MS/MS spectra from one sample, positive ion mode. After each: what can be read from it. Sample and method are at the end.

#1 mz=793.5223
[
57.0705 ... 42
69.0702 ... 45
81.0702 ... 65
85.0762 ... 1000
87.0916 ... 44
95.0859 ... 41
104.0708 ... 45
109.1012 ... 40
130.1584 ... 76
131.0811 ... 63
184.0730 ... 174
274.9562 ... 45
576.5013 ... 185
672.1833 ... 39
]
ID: Fragments with one fitting formula: 131.0811 C5H11N2O2+, 130.1584 C8H20N+, 85.0762 C4H9N2+, 81.0702 C6H9+. RT = 24.0 min

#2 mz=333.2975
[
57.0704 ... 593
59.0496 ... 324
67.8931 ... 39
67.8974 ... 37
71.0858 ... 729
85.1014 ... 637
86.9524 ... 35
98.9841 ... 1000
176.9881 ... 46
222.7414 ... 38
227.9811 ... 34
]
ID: Best ion formula, uncertain: C19H41O4+. The call may need more than this one scan. RT = 24.0 min.
Peaks: 85.1014 C6H13+ | 71.0858 C5H11+ | 59.0496 C3H7O+ | 57.0704 C4H9+
Possible structures for C19H40O4 [M+H]+ (probability): 0.24 2-[2-(2-tridecoxyethoxy)ethoxy]ethanol, CCCCCCCCCCCCCOCCOCCOCCO | 0.03 2-[2-[2-(11-methyldodecoxy)ethoxy]ethoxy]ethanol, CC(C)CCCCCCCCCCOCCOCCOCCO | 0.73 other

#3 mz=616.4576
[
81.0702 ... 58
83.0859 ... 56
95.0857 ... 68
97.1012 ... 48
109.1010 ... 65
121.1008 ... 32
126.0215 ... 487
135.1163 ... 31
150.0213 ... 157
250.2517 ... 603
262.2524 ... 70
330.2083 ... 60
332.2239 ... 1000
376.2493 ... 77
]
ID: Best ion formula, uncertain: C34H66NO6S+. RT = 24.0 min.
Peaks: 376.2493 C19H38NO4S+ | 332.2239 C17H34NO3S+ | 330.2083 C17H32NO3S+ | 262.2524 C18H32N+ | 250.2517 C17H32N+ | 150.0213 C4H8NO3S+ | 126.0215 C2H8NO3S+ | 109.1010 C8H13+ | 97.1012 C7H13+ | 95.0857 C7H11+ | 83.0859 C6H11+ | 81.0702 C6H9+
Possible structures for C34H65NO6S [M+H]+ (probability): 0.13 CC(C)CCCCCCCCCC=CC(O)C(CS(=O)(=O)O)NC(=O)CC(=O)CCCCCCCCCCCC(C)C (in silico) | 0.87 other

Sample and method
Source: Erythrobacter aquimaris
MS platform: Q Exactive Plus
Study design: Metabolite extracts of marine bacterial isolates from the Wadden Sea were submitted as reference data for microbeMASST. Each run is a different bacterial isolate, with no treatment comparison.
Preparation in this study: Bacterial metabolite extracts analysed on a Q Exactive Plus LC-MS/MS.
Setting: Wadden Sea isolate
Material: bacterial metabolite extract
Study: microbeMASST submission MPI Bremen
Keywords: Bacteria, Metabolite extract
Repository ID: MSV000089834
